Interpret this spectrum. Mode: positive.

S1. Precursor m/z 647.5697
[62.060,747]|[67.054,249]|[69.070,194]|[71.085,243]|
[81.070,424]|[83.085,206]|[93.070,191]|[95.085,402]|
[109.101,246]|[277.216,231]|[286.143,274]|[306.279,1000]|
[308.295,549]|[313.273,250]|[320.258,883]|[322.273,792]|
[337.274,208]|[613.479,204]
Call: Best ion formula, uncertain: C40H75N2O4+. This ion alone may not settle the call. (p = 0.53). Retention 10.1 min.

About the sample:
Species: Alternaria
MS platform: Q Exactive
Study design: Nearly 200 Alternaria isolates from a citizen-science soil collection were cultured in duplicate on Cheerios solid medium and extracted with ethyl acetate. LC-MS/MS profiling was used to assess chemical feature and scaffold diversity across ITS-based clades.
Extract: ethyl acetate
Time: 3 weeks
Material: fungal culture extract
Method: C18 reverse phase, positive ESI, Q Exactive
Data set: Chemical and Genetic Fungal Diversity
Keywords: LCMS, ALTERNARIA
MassIVE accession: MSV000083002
